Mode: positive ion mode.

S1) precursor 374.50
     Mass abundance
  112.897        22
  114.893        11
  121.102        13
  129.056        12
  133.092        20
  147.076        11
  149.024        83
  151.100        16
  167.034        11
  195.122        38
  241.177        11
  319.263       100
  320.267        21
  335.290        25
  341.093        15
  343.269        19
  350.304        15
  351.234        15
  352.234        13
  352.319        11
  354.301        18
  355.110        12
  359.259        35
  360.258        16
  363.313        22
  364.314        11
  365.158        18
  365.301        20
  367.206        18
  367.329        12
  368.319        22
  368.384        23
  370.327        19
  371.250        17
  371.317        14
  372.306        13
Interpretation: Likely siloxane background ion. A better scan would help confirm this. Eluted at 21.3 min.

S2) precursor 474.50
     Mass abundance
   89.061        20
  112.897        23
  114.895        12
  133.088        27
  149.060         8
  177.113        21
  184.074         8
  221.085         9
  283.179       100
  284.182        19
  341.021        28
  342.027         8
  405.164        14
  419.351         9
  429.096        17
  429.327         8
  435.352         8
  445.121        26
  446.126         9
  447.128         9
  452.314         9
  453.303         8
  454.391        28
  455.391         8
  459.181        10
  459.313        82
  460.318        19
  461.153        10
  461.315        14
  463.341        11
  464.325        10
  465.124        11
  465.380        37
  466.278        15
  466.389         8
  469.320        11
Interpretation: Likely siloxane background ion. A better scan would help confirm this. Eluted at 21.3 min.

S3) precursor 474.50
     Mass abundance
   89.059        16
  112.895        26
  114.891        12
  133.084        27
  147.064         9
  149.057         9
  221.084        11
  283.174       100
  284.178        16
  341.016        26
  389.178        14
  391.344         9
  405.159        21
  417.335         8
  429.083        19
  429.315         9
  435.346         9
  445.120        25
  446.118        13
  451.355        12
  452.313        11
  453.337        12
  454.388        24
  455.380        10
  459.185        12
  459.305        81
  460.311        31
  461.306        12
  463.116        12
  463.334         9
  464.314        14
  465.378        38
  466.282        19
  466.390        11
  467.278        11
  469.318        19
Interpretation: Likely siloxane background ion. A better scan would help confirm this. Eluted at 21.3 min.

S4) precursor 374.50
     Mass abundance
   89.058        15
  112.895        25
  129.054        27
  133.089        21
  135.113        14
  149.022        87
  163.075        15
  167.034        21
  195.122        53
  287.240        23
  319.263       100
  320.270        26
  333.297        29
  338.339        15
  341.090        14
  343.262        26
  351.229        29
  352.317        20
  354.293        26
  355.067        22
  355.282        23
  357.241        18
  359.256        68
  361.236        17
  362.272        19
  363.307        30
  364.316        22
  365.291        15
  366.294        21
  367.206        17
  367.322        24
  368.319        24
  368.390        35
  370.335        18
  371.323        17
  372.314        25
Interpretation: Likely siloxane background ion. A better scan would help confirm this. Eluted at 21.3 min.

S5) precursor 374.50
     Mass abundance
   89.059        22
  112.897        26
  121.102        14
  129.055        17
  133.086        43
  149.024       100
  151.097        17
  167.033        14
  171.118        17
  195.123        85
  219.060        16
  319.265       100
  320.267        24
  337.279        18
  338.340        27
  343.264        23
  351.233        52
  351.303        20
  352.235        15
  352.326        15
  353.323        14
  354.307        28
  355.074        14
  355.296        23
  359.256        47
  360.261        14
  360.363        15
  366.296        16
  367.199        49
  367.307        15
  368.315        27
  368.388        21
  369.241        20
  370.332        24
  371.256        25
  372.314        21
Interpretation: Likely siloxane background ion. A better scan would help confirm this. Eluted at 21.3 min.

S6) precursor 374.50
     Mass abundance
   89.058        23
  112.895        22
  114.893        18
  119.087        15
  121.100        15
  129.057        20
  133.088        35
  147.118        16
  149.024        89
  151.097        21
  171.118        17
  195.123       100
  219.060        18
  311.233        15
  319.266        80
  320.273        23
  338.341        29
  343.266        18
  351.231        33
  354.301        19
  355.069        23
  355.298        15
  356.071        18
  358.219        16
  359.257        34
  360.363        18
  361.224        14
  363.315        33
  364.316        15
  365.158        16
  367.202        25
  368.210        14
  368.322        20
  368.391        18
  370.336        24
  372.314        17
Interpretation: Likely siloxane background ion. A better scan would help confirm this. Eluted at 21.3 min.

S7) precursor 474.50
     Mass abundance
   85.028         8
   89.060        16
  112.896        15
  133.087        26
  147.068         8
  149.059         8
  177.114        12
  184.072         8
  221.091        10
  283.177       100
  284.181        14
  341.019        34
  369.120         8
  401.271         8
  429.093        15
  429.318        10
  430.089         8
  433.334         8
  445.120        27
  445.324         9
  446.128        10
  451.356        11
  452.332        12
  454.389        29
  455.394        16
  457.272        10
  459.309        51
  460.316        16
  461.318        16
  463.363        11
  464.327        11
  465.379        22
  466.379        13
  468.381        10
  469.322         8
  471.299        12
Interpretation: Likely siloxane background ion. A better scan would help confirm this. Eluted at 21.2 min.

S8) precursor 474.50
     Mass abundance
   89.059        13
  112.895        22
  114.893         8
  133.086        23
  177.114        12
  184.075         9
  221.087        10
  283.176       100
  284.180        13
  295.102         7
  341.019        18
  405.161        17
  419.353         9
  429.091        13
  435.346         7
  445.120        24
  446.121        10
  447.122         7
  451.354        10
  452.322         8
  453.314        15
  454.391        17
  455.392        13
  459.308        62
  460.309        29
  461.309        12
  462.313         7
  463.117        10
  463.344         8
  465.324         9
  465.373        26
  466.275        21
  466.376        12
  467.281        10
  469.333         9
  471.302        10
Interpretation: Likely siloxane background ion. A better scan would help confirm this. Eluted at 21.3 min.

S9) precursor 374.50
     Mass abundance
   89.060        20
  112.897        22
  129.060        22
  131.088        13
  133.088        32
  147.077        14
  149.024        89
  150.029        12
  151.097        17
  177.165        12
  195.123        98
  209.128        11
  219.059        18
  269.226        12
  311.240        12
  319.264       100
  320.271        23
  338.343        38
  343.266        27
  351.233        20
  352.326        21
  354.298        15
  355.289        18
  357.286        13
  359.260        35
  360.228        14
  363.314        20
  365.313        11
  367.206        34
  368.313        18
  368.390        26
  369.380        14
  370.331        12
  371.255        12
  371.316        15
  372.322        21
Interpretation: Likely siloxane background ion. A better scan would help confirm this. Eluted at 21.3 min.

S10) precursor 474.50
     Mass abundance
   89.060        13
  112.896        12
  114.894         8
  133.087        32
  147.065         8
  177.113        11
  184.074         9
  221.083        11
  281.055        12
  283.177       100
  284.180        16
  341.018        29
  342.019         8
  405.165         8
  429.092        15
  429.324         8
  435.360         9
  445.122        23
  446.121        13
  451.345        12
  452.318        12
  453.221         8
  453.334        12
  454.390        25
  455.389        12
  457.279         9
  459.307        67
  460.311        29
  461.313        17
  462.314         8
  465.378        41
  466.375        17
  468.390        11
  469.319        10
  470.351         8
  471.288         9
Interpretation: Likely siloxane background ion. A better scan would help confirm this. Eluted at 21.3 min.

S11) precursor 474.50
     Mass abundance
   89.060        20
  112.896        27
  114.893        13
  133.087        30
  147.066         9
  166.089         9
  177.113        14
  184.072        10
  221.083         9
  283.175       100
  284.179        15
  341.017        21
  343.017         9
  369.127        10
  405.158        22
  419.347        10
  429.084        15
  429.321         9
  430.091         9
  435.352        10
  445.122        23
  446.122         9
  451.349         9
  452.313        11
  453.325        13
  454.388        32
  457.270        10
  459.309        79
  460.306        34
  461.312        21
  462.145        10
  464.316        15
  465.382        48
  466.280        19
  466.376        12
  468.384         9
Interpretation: Likely siloxane background ion. A better scan would help confirm this. Eluted at 21.3 min.

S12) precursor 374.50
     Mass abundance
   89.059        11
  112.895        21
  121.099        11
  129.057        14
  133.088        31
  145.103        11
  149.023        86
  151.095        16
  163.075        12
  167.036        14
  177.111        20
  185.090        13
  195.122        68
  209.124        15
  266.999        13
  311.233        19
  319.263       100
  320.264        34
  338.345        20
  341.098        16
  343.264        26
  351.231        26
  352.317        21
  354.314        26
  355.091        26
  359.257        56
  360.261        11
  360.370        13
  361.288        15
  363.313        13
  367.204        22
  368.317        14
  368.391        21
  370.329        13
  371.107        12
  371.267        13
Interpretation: Likely siloxane background ion. A better scan would help confirm this. Eluted at 21.3 min.

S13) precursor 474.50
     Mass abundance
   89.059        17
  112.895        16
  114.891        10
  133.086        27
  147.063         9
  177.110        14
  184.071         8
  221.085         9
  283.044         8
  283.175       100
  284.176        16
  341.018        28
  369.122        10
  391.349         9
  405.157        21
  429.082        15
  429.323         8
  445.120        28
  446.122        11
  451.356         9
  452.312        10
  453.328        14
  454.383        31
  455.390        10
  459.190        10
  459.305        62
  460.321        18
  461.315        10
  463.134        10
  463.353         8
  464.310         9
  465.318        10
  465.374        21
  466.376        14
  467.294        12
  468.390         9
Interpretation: Likely siloxane background ion. A better scan would help confirm this. Eluted at 21.3 min.

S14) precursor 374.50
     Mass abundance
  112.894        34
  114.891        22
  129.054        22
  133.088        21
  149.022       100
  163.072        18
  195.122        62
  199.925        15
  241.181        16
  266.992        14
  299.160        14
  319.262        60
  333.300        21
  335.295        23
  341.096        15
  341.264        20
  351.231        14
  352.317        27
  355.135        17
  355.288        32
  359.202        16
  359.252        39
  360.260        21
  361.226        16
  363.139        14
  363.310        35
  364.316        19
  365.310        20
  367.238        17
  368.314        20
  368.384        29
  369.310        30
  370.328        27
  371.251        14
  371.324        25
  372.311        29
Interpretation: Likely siloxane background ion. A better scan would help confirm this. Eluted at 21.2 min.

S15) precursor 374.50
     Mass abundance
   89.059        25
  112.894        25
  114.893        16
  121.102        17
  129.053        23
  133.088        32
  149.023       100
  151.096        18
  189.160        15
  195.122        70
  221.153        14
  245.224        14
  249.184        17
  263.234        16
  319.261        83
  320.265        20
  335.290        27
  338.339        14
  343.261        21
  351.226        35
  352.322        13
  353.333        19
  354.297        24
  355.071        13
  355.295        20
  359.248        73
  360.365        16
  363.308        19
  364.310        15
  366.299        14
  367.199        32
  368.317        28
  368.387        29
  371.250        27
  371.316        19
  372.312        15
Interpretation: Likely siloxane background ion. A better scan would help confirm this. Eluted at 21.3 min.

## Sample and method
Organism or sample type: Homo sapiens
Instrument: TripleTOF 5600+
Method: SWATH positive mode
Clinical group: NASH without carcinoma
Material: serum
Study: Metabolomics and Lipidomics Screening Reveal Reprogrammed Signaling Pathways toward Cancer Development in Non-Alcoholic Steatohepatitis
Keywords: NASH, HCC, Cancer, Metabolomics
Accession: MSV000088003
